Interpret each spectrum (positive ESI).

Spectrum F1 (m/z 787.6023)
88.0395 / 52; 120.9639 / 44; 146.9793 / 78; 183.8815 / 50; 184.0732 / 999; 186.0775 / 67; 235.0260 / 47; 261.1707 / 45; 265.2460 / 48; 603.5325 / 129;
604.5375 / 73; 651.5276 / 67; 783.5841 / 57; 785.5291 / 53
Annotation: The ion is C44H85NO8P+. Likely class: Glycerophospholipids. What was isolated is the M+1 isotope of that ion. Observed at 8.9 min.

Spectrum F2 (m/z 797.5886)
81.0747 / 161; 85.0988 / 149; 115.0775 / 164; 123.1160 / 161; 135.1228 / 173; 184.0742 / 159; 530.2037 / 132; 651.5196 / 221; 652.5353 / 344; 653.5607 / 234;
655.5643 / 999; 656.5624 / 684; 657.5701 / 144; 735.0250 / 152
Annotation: Best ion formula, uncertain: C45H83NO8P+. What was isolated is the M+1 isotope of that ion. Observed at 9.5 min.

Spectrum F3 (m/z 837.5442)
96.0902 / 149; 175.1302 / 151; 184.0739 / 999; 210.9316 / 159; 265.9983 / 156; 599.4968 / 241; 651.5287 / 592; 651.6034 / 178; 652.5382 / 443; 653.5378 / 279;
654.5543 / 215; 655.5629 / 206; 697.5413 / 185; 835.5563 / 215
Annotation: Tentatively the lipid PS 40:6 (C46H78NO10P, [M+H]+). What was isolated is the M+1 isotope of that ion. Observed at 9.8 min.

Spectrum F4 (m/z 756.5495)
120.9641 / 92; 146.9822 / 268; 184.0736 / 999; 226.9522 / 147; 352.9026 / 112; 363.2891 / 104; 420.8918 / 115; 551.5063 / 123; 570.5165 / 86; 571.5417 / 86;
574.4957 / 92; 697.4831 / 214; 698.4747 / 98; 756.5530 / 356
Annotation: Tentatively the lipid PC 34:3 (C42H78NO8P, [M+H]+). Observed at 13.2 min.
Annotated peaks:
- 756.5530 = precursor
- 698.4747 = C38H69NO8P+ (loss of C4H10)
- 697.4831 = C39H70O8P+ (loss of C3H9N)
- 571.5417 = C39H71O2+
- 363.2891 = C23H39O3+
- 184.0736 = C5H15NO4P+

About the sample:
Acquired on: maXis
Study design: Metabolomes of organs from germ-free and specific pathogen free female mice were profiled to see how the microbiota shapes the chemistry of many body sites. Tissues were extracted with ethanol-water or methanol-water, with blanks and pooled mixes included.
This injection: run type: blank; method: extraction methanol-water (1:1); C18 positive ESI
Data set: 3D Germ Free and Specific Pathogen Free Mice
